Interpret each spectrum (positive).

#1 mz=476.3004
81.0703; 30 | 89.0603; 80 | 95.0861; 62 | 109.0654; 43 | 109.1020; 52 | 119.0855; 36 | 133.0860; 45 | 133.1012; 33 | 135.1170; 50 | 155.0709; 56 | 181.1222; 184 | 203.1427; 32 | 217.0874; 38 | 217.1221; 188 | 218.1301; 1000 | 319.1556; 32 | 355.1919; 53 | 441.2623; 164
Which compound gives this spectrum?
C27H42NO6+; most likely C27H38O6 as [M+NH4]+. No structure assigned. Eluted at 653 s.
Peak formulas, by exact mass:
  m/z 218.1301 C14H18O2+•
  m/z 217.1221 C14H17O2+
  m/z 181.1222 C11H17O2+
  m/z 155.0709 C8H11O3+
  m/z 135.1170 C10H15+
  m/z 109.1020 C8H13+
  m/z 109.0654 C7H9O+
  m/z 95.0861 C7H11+
Possible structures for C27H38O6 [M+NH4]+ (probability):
  0.08 COc1c(C)cc(O)cc1CC=C(C)CC(=O)C=C(C)CCCC1OC(C(C)(C)O)CC1=O
  0.07 Porosuphenol B, COc1cc(O)cc(CC(C)=O)c1CC(C)C(=O)C(C)C(=O)C(C)=CC(C)=CC(C)C(C)O
  0.85 something else

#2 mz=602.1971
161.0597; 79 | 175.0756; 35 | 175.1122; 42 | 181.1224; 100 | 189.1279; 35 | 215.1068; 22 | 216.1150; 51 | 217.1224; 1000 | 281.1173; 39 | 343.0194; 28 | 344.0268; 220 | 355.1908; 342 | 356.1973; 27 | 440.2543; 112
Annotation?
Formula candidates: C28H32N3O12+, score 0.10. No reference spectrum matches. Eluted at 658 s.

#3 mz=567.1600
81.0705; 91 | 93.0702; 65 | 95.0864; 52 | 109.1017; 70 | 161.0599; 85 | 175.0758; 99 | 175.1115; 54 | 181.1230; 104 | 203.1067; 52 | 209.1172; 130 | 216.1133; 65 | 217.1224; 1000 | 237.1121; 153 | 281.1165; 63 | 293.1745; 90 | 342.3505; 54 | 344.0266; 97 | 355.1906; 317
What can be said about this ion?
By mass alone: 109.1017 C8H13+, 93.0702 C7H9+, 81.0705 C6H9+. No formula scored well. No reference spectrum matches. Eluted at 659 s.

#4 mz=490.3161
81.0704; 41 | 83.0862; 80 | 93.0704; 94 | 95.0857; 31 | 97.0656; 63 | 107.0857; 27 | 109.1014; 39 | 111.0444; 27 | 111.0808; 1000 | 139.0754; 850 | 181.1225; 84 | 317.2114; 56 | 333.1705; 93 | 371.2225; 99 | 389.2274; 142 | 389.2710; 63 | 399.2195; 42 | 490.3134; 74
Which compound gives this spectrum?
C28H44NO6+; most likely C28H40O6 as [M+NH4]+. No structure assigned. Eluted at 660 s.
Peak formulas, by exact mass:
  m/z 490.3134 C28H44NO6+ (precursor)
  m/z 371.2225 C23H31O4+
  m/z 333.1705 C19H25O5+
  m/z 317.2114 C20H29O3+
  m/z 181.1225 C11H17O2+
  m/z 139.0754 C8H11O2+
  m/z 111.0808 C7H11O+
  m/z 97.0656 C6H9O+
  m/z 93.0704 C7H9+
  m/z 83.0862 C6H11+
  m/z 81.0704 C6H9+

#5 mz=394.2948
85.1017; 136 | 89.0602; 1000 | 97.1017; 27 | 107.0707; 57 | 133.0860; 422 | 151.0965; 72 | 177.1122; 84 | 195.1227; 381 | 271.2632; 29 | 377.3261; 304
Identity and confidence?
Ion formula probably C23H40NO4+. Eluted at 665 s.
Peak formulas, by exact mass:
  m/z 151.0965 C6H15O4+
  m/z 107.0707 C4H11O3+
  m/z 85.1017 C6H13+

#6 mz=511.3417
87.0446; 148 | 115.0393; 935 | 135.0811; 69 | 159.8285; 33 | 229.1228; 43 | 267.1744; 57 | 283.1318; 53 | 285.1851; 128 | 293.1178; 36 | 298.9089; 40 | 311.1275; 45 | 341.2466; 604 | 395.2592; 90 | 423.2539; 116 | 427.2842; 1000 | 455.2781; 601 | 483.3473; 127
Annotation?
Composition C32H47O5+; not identified further. Eluted at 701 s.

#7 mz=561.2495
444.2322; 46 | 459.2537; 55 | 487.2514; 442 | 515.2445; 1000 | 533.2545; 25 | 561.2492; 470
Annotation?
Ion formula probably C34H33N4O4+. Eluted at 707 s.
Peak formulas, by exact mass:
  m/z 561.2492 C34H33N4O4+ (precursor)
  m/z 515.2445 C33H31N4O2+ loss of CH2O2
  m/z 487.2514 C32H31N4O+ loss of C2H2O3

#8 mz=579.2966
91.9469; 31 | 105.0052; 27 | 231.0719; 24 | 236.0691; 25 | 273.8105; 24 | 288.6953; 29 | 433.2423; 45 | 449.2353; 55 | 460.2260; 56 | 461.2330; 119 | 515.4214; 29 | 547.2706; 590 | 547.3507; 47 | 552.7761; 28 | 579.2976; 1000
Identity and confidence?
C35H39N4O4+; most likely C35H38N4O4 as [M+H]+. No structure assigned. Class: Tetrapyrroles and derivatives. Eluted at 721 s.
Peak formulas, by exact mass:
  m/z 579.2976 C35H39N4O4+ (precursor)
  m/z 547.2706 C34H35N4O3+ loss of CH4O
  m/z 461.2330 C27H31N3O4+•
  m/z 449.2353 C29H29N4O+
Possible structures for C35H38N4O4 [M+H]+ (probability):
  0.26 C=Cc1c2[nH]c(c1C)C=C1NC(=C3c4[nH]c(c(C)c4C(=O)C3C(=O)OC)C=c3[nH]c(c(C)c3CC)=C2)C(CCC=O)C1C
  0.07 C=Cc1c2[nH]c(c1C)C=C1NC(=C3c4[nH]c(c(C)c4C(=O)C3C(=O)OC)C=c3[nH]c(c(C=O)c3CC)=C2)C(CCC)C1C
  0.06 C=C1C(=O)c2c(C)c3cc4nc(cc5nc(cc6[nH]c(c1c2[nH]3)C(CCC(=O)OC)C6C)C(C)=C5COC)C(C)=C4CC
  0.61 something else

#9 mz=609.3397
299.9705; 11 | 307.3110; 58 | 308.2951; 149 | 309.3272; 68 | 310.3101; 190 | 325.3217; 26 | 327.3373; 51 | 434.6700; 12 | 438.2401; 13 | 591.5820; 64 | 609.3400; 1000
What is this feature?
Composition C34H50NaO8+; not identified further. This ion alone may not settle the call. Eluted at 725 s.

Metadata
Source given for the study: environmental samples
Acquired on: Q Exactive
Preparation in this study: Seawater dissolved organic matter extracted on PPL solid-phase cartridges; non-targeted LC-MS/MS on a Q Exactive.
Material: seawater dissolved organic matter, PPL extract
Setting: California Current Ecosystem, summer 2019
Extract: PPL solid-phase extraction
Title: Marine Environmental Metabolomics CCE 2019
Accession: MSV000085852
